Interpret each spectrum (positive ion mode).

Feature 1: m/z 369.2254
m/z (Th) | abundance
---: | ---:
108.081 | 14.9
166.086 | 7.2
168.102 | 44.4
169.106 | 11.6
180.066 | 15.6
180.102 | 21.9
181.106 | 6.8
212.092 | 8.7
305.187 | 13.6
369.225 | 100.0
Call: Best ion formula, uncertain: C18H34NaO6+. Another ion of the same compound would help confirm this. Much of the strong signal is not assigned to this ion. RT = 188 s

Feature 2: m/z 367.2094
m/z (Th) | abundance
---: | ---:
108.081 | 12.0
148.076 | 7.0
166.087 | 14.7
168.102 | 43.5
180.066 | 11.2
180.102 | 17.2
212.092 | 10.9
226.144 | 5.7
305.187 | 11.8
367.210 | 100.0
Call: Best ion formula, uncertain: C18H32NaO6+. Another ion of the same compound would help confirm this. Much of the strong signal is not assigned to this ion. RT = 190 s

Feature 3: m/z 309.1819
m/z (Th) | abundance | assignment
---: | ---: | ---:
55.055 | 24.4 | C4H7+
83.086 | 36.5 | C6H11+
107.049 | 8.5 | C7H7O+
126.092 | 100.0 | C7H12NO+ (C9H13NO3 lost)
127.095 | 7.6 | 
166.087 | 50.1 | C9H12NO2+ (C7H13NO2 lost)
184.098 | 10.8 | C9H14NO3+ (C7H11NO lost)
188.071 | 12.0 | 
291.171 | 48.8 | C16H23N2O3+ (H2O lost)
292.174 | 10.9 | 
Call: Best ion formula, uncertain: C16H25N2O4+. Another ion of the same compound would help confirm this. RT = 181 s

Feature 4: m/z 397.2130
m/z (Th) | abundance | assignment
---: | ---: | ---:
55.055 | 6.1 | C4H7+
70.065 | 3.2 | 
83.086 | 6.8 | C6H11+
126.092 | 10.6 | C7H12NO+
150.092 | 2.9 | 
170.118 | 3.1 | 
272.129 | 100.0 | C16H18NO3+ (C7H11NO lost)
273.133 | 18.3 | 
353.207 | 3.1 | 
397.217 | 4.3 | C23H29N2O4+ (precursor)
Call: Best ion formula, uncertain: C23H29N2O4+. RT = 184 s

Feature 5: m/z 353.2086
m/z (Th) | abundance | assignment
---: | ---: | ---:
126.092 | 11.0 | C7H12NO+
134.097 | 9.9 | C9H12N+
144.081 | 6.4 | C10H10N+
158.118 | 6.3 | C8H16NO2+ (C10H13NO3 lost)
159.092 | 16.0 | C10H11N2+ (C8H18O5 lost)
177.066 | 10.8 | C9H9N2O2+ (C9H20O3 lost)
180.066 | 8.3 | C9H10NO3+ (C9H19NO2 lost)
196.098 | 100.0 | C10H14NO3+ (C8H15NO2 lost)
197.101 | 11.2 | 
212.092 | 7.5 | C10H14NO4+ (C8H15NO lost)
Call: Best ion formula, uncertain: C18H29N2O5+. A better scan would help confirm this. RT = 178 s

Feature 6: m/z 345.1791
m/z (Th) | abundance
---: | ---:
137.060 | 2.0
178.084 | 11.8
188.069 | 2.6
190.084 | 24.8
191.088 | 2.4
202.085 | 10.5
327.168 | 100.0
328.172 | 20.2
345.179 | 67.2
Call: Precursor loses H2O to 327.168. Ranked ion formulas (unconfirmed): C17H26N2NaO4+ 0.48. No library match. RT = 188 s

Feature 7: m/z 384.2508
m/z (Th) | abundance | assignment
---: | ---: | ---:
84.081 | 9.4 | C5H10N+
126.092 | 13.0 | C7H12NO+
150.055 | 11.0 | C8H8NO2+
152.071 | 19.9 | C8H10NO2+
164.071 | 70.7 | C9H10NO2+
182.082 | 100.0 | C9H12NO3+
260.128 | 10.3 | 
289.155 | 37.6 | C16H21N2O3+ (C3H13NO2 lost)
307.166 | 15.1 | C16H23N2O4+ (C3H11NO lost)
339.192 | 20.9 | C17H27N2O5+ (C2H7N lost)
Call: Best ion formula, uncertain: C19H34N3O5+. RT = 182 s

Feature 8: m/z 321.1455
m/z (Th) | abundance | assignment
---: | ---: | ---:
133.065 | 42.1 | C9H9O+ (C7H12N2O4 lost)
137.060 | 26.0 | C8H9O2+ (C8H12N2O3 lost)
180.102 | 31.7 | C10H14NO2+ (C6H7NO3 lost)
196.098 | 45.1 | C10H14NO3+ (C6H7NO2 lost)
243.113 | 21.0 | C14H15N2O2+ (C2H6O3 lost)
257.129 | 22.0 | C15H17N2O2+ (CH2O2 + H2O lost)
258.113 | 27.8 | C15H16NO3+ (CH5NO2 lost)
285.124 | 100.0 | C16H17N2O3+ (2 H2O lost)
286.127 | 18.8 | 
303.134 | 22.3 | C16H19N2O4+ (H2O lost)
Call: Best ion formula, uncertain: C16H21N2O5+. RT = 179 s

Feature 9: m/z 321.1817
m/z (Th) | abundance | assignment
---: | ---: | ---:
83.086 | 10.6 | C6H11+
108.081 | 19.2 | C7H10N+
126.092 | 20.6 | C7H12NO+ (C10H13NO3 lost)
196.098 | 100.0 | C10H14NO3+ (C7H11NO lost)
197.101 | 11.4 | 
243.113 | 9.6 | C14H15N2O2+ (C3H10O2 lost)
257.129 | 11.4 | C15H17N2O2+ (C2H8O2 lost)
258.113 | 15.5 | C15H16NO3+ (C2H9NO lost)
285.124 | 46.3 | 
321.182 | 30.6 | C17H25N2O4+ (precursor)
Call: Best ion formula, uncertain: C17H25N2O4+. A better scan would help confirm this. RT = 177 s

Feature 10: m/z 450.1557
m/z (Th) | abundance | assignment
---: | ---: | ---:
72.081 | 6.3 | C4H10N+
86.097 | 14.6 | C5H12N+
120.081 | 9.1 | C8H10N+
147.113 | 6.6 | 
151.039 | 7.5 | C8H7O3+
180.102 | 100.0 | C10H14NO2+
305.186 | 9.3 | 
406.166 | 10.9 | C24H24NO5+ (CO2 lost)
432.145 | 6.2 | C25H22NO6+ (H2O lost)
450.155 | 35.1 | C25H24NO7+ (precursor)
Call: C25H24NO7+; most likely C25H23NO7 as [M+H]+. No structure assigned. RT = 171 s

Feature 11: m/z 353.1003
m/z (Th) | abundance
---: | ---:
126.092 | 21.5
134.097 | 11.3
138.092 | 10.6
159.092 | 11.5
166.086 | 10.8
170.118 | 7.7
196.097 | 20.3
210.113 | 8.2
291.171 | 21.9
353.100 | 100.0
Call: Fragments with one fitting formula: 159.092 C10H11N2+, 138.092 C8H12NO+, 134.097 C9H12N+, 126.092 C7H12NO+. No formula scored well. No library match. RT = 180 s

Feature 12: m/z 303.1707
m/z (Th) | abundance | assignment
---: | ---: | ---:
86.097 | 3.9 | 
124.076 | 23.5 | C7H10NO+ (C10H13NO2 lost)
132.102 | 3.6 | 
136.076 | 3.3 | 
138.092 | 3.7 | 
164.071 | 13.1 | C9H10NO2+ (C8H13NO lost)
180.102 | 100.0 | C10H14NO2+ (C7H9NO lost)
181.106 | 9.7 | 
182.082 | 7.0 | C9H12NO3+ (C8H11N lost)
303.171 | 4.6 | C17H23N2O3+ (precursor)
Call: Best ion formula, uncertain: C17H23N2O3+. RT = 175 s

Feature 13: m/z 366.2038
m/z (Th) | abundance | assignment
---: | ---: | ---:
86.097 | 30.0 | C5H12N+
87.055 | 12.0 | C3H7N2O+
120.081 | 18.8 | C8H10N+
121.065 | 6.2 | C8H9O+
133.065 | 8.9 | C9H9O+
166.087 | 14.8 | C9H12NO2+
173.129 | 100.0 | C8H17N2O2+ (C10H11NO3 lost)
174.132 | 11.2 | 
201.124 | 18.5 | C9H17N2O3+ (C9H11NO2 lost)
207.113 | 19.6 | C11H15N2O2+ (C7H13NO3 lost)
Call: Tentatively Ser-Leu-Phe, CC(C)CC(NC(=O)C(N)CO)C(=O)NC(Cc1ccccc1)C(=O)O or a related isomer (C18H27N3O5, [M+H]+). RT = 170 s.
Possible structures for C18H27N3O5 [M+H]+ (probability): Ser-Leu-Phe, CC(C)CC(NC(=O)C(N)CO)C(=O)NC(Cc1ccccc1)C(=O)O 26%; Ser-Ile-Phe, CCC(C)C(NC(=O)C(N)CO)C(=O)NC(Cc1ccccc1)C(=O)O 7%; other 67%

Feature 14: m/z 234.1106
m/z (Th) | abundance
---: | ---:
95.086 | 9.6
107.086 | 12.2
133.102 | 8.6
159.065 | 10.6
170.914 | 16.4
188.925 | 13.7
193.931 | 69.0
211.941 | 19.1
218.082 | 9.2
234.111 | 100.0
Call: Composition C11H17NNaO3+; not identified further. Another ion of the same compound would help confirm this. RT = 172 s

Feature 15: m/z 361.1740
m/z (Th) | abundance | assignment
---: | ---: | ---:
81.070 | 2.2 | C6H9+
137.097 | 2.9 | C9H13O+
148.074 | 7.2 | C7H11NNaO+
204.064 | 55.0 | C9H11NNaO3+ (C8H15NO2 lost)
205.067 | 6.8 | 
220.134 | 3.9 | C13H18NO2+ (C4H8NNaO3 lost)
273.185 | 1.9 | 
291.196 | 4.9 | 
309.206 | 2.9 | 
361.174 | 100.0 | C17H26N2NaO5+ (precursor)
Call: Best ion formula, uncertain: C17H26N2NaO5+. Another ion of the same compound would help confirm this. RT = 187 s

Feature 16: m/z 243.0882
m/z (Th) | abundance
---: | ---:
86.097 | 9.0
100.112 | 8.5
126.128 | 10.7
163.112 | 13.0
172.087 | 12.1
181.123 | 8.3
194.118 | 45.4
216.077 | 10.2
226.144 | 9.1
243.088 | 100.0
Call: Composition C12H11N4O2+; not identified further. A better scan would help confirm this. RT = 181 s

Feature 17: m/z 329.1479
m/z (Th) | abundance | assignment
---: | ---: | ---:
70.066 | 4.0 | C4H8N+
84.081 | 4.3 | C5H10N+
86.097 | 8.9 | C5H12N+
91.888 | 3.8 | 
119.086 | 4.3 | C9H11+
132.042 | 5.2 | C6H7NNaO+ (C10H15NO3 lost)
149.060 | 10.2 | C9H9O2+ (C7H13N2NaO2 lost)
191.056 | 11.8 | C8H10NNaO3+•
264.873 | 6.2 | 
329.148 | 100.0 | C16H22N2NaO4+ (precursor)
Call: Best ion formula, uncertain: C16H22N2NaO4+. RT = 170 s

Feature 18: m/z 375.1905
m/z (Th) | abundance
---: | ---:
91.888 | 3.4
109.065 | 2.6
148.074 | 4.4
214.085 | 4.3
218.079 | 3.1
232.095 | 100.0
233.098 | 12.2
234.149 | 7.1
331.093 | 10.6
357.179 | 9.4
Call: Best ion formula, uncertain: C20H27N2O5+. RT = 189 s

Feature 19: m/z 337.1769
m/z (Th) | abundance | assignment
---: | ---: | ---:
124.076 | 10.9 | C7H10NO+
126.092 | 2.8 | 
136.076 | 7.8 | C8H10NO+
150.092 | 6.9 | C9H12NO+ (C8H13NO4 lost)
154.087 | 2.7 | 
164.071 | 100.0 | C9H10NO2+ (C8H15NO3 lost)
165.074 | 9.8 | 
182.082 | 82.7 | C9H12NO3+ (C8H13NO2 lost)
183.085 | 9.1 | 
289.155 | 2.4 | 
Call: C17H25N2O5+; most likely C17H24N2O5 as [M+H]+. No structure assigned. A better scan would help confirm this. RT = 175 s

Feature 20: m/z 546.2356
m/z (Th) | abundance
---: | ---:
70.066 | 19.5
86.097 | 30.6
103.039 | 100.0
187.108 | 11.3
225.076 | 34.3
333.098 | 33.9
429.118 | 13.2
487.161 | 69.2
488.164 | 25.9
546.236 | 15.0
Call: Fragments with one fitting formula: 103.039 C4H7O3+, 86.097 C5H12N+, 70.066 C4H8N+. No formula scored well. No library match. RT = 173 s

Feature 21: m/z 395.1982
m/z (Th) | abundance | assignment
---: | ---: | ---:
70.066 | 3.8 | 
84.081 | 7.1 | C5H10N+
86.097 | 5.7 | C5H12N+
120.081 | 9.8 | C8H10N+
124.076 | 5.9 | C7H10NO+
181.024 | 5.9 | C7H5N2O4+
271.121 | 100.0 | C16H17NO3+•
272.126 | 37.4 | 
273.131 | 5.8 | 
395.198 | 20.4 | C23H27N2O4+ (precursor)
Call: Best ion formula, uncertain: C23H27N2O4+. RT = 177 s

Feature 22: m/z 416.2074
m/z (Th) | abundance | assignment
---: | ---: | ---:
73.029 | 15.4 | C3H5O2+
107.049 | 17.6 | C7H7O+
121.029 | 12.4 | C7H5O2+
165.055 | 100.0 | C9H9O3+
166.058 | 8.9 | 
207.066 | 50.6 | C11H11O4+
251.092 | 50.6 | C13H15O5+ (C10H15NO lost)
357.134 | 86.8 | C20H21O6+ (C3H9N lost)
358.137 | 21.2 | 
416.207 | 17.4 | C23H30NO6+ (precursor)
Call: Best ion formula, uncertain: C23H30NO6+. RT = 183 s

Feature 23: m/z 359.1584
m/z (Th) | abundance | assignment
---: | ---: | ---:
86.097 | 21.9 | C5H12N+
126.092 | 7.9 | C7H12NO+
199.181 | 10.8 | 
200.184 | 3.0 | 
204.064 | 32.4 | C9H11NNaO3+ (C8H13NO2 lost)
205.067 | 3.4 | 
206.043 | 6.7 | C8H9NNaO4+ (C9H15NO lost)
218.079 | 4.9 | C10H13NNaO3+ (C7H11NO2 lost)
227.176 | 3.5 | 
359.158 | 100.0 | C17H24N2NaO5+ (precursor)
Call: Best ion formula, uncertain: C17H24N2NaO5+. RT = 176 s

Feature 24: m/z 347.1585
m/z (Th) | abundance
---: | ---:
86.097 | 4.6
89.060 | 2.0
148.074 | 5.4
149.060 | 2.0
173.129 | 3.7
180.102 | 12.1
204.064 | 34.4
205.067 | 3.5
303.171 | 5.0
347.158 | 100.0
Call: Fragments with one fitting formula: 89.060 C4H9O2+, 86.097 C5H12N+. No formula scored well. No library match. RT = 175 s

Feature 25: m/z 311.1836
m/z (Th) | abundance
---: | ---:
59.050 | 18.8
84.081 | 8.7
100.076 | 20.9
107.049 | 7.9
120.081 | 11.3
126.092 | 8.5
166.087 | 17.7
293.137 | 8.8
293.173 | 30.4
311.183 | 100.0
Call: Precursor loses H2O to 293.173. Fragments with one fitting formula: 126.092 C7H12NO+, 120.081 C8H10N+, 107.049 C7H7O+, 100.076 C5H10NO+, 84.081 C5H10N+, 59.050 C3H7O+. No formula scored well. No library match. RT = 172 s

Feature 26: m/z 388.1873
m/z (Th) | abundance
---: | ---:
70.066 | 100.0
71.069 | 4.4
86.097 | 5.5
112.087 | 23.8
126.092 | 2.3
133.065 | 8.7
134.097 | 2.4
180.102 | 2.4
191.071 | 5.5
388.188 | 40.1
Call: Ranked ion formulas (unconfirmed): C20H26N3O5+ 0.63. The first would be C20H25N3O5 as [M+H]+. Under C20H26N3O5+: assigned ions: 191.071 C11H11O3+, 133.065 C9H9O+, 112.087 C5H10N3+, 86.097 C5H12N+, 70.066 C4H8N+. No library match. RT = 185 s

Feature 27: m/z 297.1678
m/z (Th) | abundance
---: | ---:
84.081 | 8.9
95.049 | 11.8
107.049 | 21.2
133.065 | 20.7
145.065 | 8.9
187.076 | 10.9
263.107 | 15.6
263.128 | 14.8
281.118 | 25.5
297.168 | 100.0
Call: Fragments with one fitting formula: 95.049 C6H7O+, 84.081 C5H10N+. No formula scored well. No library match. RT = 181 s

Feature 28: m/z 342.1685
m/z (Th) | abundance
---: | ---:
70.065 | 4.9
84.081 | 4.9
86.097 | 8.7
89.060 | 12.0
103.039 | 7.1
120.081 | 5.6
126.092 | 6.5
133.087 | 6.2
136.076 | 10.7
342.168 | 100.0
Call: Ranked ion formulas (unconfirmed): C13H29NO7P+ 0.82. The first would be C13H28NO7P as [M+H]+. Under C13H29NO7P+: fragment formulas: 136.076 C8H10NO+, 133.087 C6H13O3+, 126.092 C7H12NO+, 120.081 C8H10N+, 103.039 C4H7O3+, 89.060 C4H9O2+, 86.097 C5H12N+, 84.081 C5H10N+, 70.065 C4H8N+. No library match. RT = 171 s

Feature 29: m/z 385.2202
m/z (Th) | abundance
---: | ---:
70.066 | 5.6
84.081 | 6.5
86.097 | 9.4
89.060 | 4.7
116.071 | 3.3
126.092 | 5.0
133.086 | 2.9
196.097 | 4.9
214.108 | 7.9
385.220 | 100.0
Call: Fragments with one fitting formula: 126.092 C7H12NO+, 116.071 C5H10NO2+, 89.060 C4H9O2+, 86.097 C5H12N+, 84.081 C5H10N+, 70.066 C4H8N+. No formula scored well. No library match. RT = 172 s

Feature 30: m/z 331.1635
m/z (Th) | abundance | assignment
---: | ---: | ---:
86.097 | 35.4 | C5H12N+
130.066 | 15.1 | C9H8N+
142.948 | 6.7 | 
146.118 | 13.4 | C7H16NO2+ (C9H8NNaO2 lost)
157.134 | 22.6 | C8H17N2O+ (C8H7NaO3 lost)
158.137 | 6.5 | 
174.091 | 7.9 | C11H12NO+ (C5H12NNaO3 lost)
185.129 | 6.8 | C9H17N2O2+ (C7H7NaO2 lost)
208.097 | 8.0 | C11H14NO3+ (C5H10NNaO lost)
331.163 | 100.0 | C16H24N2NaO4+ (precursor)
Call: Best ion formula, uncertain: C16H24N2NaO4+. A better scan would help confirm this. RT = 182 s

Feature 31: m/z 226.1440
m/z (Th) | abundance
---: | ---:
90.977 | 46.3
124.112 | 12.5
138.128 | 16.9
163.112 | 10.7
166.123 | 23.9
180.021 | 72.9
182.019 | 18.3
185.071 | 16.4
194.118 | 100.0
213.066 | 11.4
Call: C12H20NO3+; most likely C12H19NO3 as [M+H]+. No structure assigned. Much of the strong signal is not assigned to this ion. RT = 184 s

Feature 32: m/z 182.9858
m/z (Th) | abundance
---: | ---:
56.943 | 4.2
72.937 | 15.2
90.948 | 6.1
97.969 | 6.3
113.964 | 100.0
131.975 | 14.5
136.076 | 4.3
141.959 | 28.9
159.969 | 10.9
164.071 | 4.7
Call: Reads as inorganic or metal-containing ion. RT = 177 s

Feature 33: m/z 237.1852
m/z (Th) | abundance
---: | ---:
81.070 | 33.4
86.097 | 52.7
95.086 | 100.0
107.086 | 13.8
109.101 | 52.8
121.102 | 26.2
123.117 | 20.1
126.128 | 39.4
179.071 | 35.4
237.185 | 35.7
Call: Fragments with one fitting formula: 123.117 C9H15+, 121.102 C9H13+, 109.101 C8H13+, 107.086 C8H11+, 95.086 C7H11+, 86.097 C5H12N+, 81.070 C6H9+. No formula scored well. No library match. RT = 189 s

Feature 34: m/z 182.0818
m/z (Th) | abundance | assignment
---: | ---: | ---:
72.937 | 14.0 | 
97.969 | 5.9 | 
113.964 | 97.2 | 
131.975 | 13.4 | 
136.076 | 81.3 | C8H10NO+ (CH2O2 lost)
137.079 | 7.6 | 
141.959 | 26.9 | 
159.969 | 10.4 | 
164.071 | 100.0 | C9H10NO2+ (H2O lost)
165.074 | 11.3 | 
Call: Best ion formula, uncertain: C9H12NO3+. RT = 174 s.
Possible structures for C9H11NO3 [M+H]+ (probability): Tyrosine, NC(Cc1ccc(O)cc1)C(=O)O 12%; other 88%

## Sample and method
Species: Homo sapiens
Acquired on: Q Exactive
Treatment: omnivore diet
Material: feces
Material form: aqueous
Method: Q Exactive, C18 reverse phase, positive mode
Extract: methanol-water (1:1)
Project: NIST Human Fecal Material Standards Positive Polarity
Tags: Fecal, Stool, Omnivore Fecal Material, Vegan Fecal Material
